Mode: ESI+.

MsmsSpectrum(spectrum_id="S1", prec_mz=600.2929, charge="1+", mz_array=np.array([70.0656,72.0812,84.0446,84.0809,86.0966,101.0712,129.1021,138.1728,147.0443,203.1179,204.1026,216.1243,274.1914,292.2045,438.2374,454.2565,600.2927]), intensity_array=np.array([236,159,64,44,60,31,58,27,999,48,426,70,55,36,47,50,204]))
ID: Tentative composition C31H42N3O9+. Confidence 0.59. Observed at 2.5 min.
Annotated peaks: 70.0656: C4H8N+ | 72.0812: C4H10N+ | 84.0446: C4H6NO+ | 84.0809: C5H10N+ | 86.0966: C5H12N+ | 129.1021: C6H13N2O+ | 147.0443: C9H7O2+ | 203.1179: C12H15N2O+ | 204.1026: C12H14NO2+ | 216.1243: C10H18NO4+ | 274.1914: C16H24N3O+ | 438.2374: C25H32N3O4+ loss of C6H10O5 | 454.2565: C22H36N3O7+ loss of C9H6O2 | 600.2927: C31H42N3O9+ precursor

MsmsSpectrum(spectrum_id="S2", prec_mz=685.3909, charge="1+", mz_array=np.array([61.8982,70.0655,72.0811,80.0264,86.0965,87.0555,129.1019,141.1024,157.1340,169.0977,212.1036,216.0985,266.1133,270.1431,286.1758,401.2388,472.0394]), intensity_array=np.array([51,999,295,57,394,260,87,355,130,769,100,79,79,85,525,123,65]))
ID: Fragments with one fitting formula: 169.0977 C8H13N2O2+, 157.1340 C8H17N2O+, 141.1024 C7H13N2O+, 87.0555 C3H7N2O+, 86.0965 C5H12N+, 72.0811 C4H10N+, 70.0655 C4H8N+. No formula scored well. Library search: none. Observed at 2.5 min.

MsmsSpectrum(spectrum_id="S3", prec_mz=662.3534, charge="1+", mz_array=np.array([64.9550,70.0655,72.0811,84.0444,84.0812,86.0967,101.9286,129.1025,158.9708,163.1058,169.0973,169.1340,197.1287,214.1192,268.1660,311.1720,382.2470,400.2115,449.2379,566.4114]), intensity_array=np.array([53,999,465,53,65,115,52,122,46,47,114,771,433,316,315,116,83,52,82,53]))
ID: Tentative composition C31H48N7O9+. Confidence 0.77. Observed at 2.5 min.
Annotated peaks: 70.0655: C4H8N+ | 72.0811: C4H10N+ | 84.0444: C4H6NO+ | 84.0812: C5H10N+ | 86.0967: C5H12N+ | 129.1025: C6H13N2O+ | 169.0973: C8H13N2O2+ | 169.1340: C9H17N2O+ | 197.1287: C10H17N2O2+ | 214.1192: C9H16N3O3+ | 268.1660: C13H22N3O3+ | 311.1720: C14H23N4O4+

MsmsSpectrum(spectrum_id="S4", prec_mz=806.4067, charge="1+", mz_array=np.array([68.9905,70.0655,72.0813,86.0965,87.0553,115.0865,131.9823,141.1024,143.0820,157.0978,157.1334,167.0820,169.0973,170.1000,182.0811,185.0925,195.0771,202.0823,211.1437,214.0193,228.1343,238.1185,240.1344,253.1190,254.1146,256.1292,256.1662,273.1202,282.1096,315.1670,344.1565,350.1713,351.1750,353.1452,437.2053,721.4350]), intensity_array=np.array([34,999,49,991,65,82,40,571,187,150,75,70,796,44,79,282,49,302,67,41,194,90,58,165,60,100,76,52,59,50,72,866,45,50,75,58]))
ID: Tentative composition C36H56N9O12+. Confidence 0.59. Observed at 2.5 min.
Annotated peaks: 70.0655: C4H8N+ | 72.0813: C4H10N+ | 86.0965: C5H12N+ | 87.0553: C3H7N2O+ | 115.0865: C5H11N2O+ | 141.1024: C7H13N2O+ | 143.0820: C6H11N2O2+ | 157.0978: C7H13N2O2+ | 157.1334: C8H17N2O+ | 167.0820: C8H11N2O2+ | 169.0973: C8H13N2O2+ | 182.0811: C9H12NO3+ | 185.0925: C8H13N2O3+ | 195.0771: C9H11N2O3+ | 202.0823: C7H12N3O4+ | 211.1437: C11H19N2O2+ | 214.0193: C4H8NO9+ | 228.1343: C10H18N3O3+ | 238.1185: C11H16N3O3+ | 240.1344: C11H18N3O3+ | 256.1292: C11H18N3O4+ | 256.1662: C12H22N3O3+

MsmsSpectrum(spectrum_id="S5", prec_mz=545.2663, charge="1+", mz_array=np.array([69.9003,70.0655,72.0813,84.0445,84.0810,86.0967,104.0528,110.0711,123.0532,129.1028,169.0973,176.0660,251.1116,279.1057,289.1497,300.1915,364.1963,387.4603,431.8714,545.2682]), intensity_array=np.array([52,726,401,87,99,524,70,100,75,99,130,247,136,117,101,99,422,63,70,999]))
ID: Fragments with one fitting formula: 169.0973 C8H13N2O2+, 129.1028 C6H13N2O+, 110.0711 C5H8N3+, 86.0967 C5H12N+, 84.0810 C5H10N+, 84.0445 C4H6NO+, 72.0813 C4H10N+, 70.0655 C4H8N+. Candidate ion formulas, none certain: C20H41N4O13+, score 0.15. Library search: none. Observed at 2.5 min.

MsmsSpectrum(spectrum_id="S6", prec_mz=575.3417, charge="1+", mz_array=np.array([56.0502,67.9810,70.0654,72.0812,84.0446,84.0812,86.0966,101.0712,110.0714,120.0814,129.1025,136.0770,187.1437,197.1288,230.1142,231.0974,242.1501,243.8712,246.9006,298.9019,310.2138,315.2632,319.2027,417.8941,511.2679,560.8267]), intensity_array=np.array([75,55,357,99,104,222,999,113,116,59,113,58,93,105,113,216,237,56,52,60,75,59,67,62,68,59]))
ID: Ion C25H47N6O9+, likely [M+H]+ of C25H46N6O9; structure open. Confidence 0.77. Observed at 2.5 min.
Chance of each structure for C25H46N6O9 [M+H]+: CCC(C)C(N)C(=O)NC(C(=O)NC(CC(C)C)C(=O)NC(C(=O)NC(CCC(N)=O)C(=O)O)C(C)O)C(C)O (0.05) | CC(C)CC(N)C(=O)NC(C(=O)NC(CC(C)C)C(=O)NC(CCC(N)=O)C(=O)NC(C(=O)O)C(C)O)C(C)O (in silico) (0.05) | not listed (0.90)
Annotated peaks: 56.0502: C3H6N+ | 70.0654: C4H8N+ | 72.0812: C4H10N+ | 84.0446: C4H6NO+ | 84.0812: C5H10N+ | 86.0966: C5H12N+ | 101.0712: C4H9N2O+ | 110.0714: C5H8N3+ | 120.0814: C8H10N+ | 129.1025: C6H13N2O+ | 187.1437: C9H19N2O2+ | 197.1288: C10H17N2O2+ | 230.1142: C9H16N3O4+ | 231.0974: C9H15N2O5+ | 242.1501: C11H20N3O3+ | 310.2138: C16H28N3O3+ | 319.2027: C18H27N2O3+

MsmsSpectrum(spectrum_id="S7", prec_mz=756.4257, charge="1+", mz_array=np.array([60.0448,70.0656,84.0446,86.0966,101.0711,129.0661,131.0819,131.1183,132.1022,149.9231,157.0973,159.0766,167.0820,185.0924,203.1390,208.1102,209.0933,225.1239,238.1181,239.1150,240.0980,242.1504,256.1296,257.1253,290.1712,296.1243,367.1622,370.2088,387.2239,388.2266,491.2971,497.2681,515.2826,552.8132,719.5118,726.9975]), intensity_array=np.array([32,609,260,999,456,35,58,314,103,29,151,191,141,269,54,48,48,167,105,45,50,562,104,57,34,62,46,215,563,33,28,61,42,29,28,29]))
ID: Ion C33H58N9O11+, likely [M+H]+ of C33H57N9O11; structure open. Likely class: Polypeptides. Confidence 0.89. Observed at 2.6 min.
Annotated peaks: 70.0656: C4H8N+ | 84.0446: C4H6NO+ | 86.0966: C5H12N+ | 101.0711: C4H9N2O+ | 131.0819: C5H11N2O2+ | 131.1183: C6H15N2O+ | 132.1022: C6H14NO2+ | 157.0973: C7H13N2O2+ | 159.0766: C6H11N2O3+ | 167.0820: C8H11N2O2+ | 185.0924: C8H13N2O3+ | 203.1390: C9H19N2O3+ | 209.0933: C10H13N2O3+ | 225.1239: C11H17N2O3+ | 238.1181: C11H16N3O3+ | 239.1150: C10H15N4O3+ | 240.0980: C10H14N3O4+ | 242.1504: C11H20N3O3+ | 256.1296: C11H18N3O4+ | 296.1243: C13H18N3O5+ | 497.2681: C17H37N8O9+ | 515.2826: C22H39N6O8+

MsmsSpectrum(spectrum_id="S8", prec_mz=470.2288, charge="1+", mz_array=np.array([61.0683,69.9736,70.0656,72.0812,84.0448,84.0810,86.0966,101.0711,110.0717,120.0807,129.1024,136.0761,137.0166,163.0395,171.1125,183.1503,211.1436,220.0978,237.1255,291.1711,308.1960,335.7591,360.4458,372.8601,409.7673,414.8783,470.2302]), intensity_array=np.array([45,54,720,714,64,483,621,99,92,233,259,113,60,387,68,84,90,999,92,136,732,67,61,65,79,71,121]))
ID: Tentatively NCCCCN(CCCNC(=O)C=Cc1ccc(O)c(O)c1)C(=O)C=Cc1ccc(O)c(O)c1 or a related isomer (C25H31N3O6, [M+H]+). Confidence 0.51. Observed at 2.6 min.
Chance of each structure for C25H31N3O6 [M+H]+: NCCCCN(CCCNC(=O)C=Cc1ccc(O)c(O)c1)C(=O)C=Cc1ccc(O)c(O)c1 (0.11) | NCCCCNCCCN(C(=O)C=Cc1ccc(O)c(O)c1)C(=O)C=Cc1ccc(O)c(O)c1 (0.04) | NCCCN(CCCCNC(=O)C=Cc1ccc(O)c(O)c1)C(=O)C=Cc1ccc(O)c(O)c1 (0.03) | not listed (0.82)
Annotated peaks: 70.0656: C4H8N+ | 72.0812: C4H10N+ | 84.0448: C4H6NO+ | 84.0810: C5H10N+ | 86.0966: C5H12N+ | 101.0711: C4H9N2O+ | 110.0717: C5H8N3+ | 120.0807: C8H10N+ | 129.1024: C6H13N2O+ | 136.0761: C8H10NO+ | 163.0395: C9H7O3+ | 171.1125: C8H15N2O2+ | 183.1503: C10H19N2O+ | 211.1436: C11H19N2O2+ | 220.0978: C12H14NO3+ | 291.1711: C16H23N2O3+ loss of C9H9NO3 | 308.1960: C16H26N3O3+ loss of C9H6O3 | 470.2302: C25H32N3O6+ precursor

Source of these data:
Species: Mus musculus
MS platform: Q Exactive
Preparation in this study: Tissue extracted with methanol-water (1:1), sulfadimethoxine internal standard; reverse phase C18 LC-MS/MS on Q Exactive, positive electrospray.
Sample metadata: material: stomach; extract: methanol-water (1:1); method: reverse phase C18, positive ESI, Q Exactive
Dataset: ABX 3D Mouse Plates 1-16
Keywords: 3DMouse
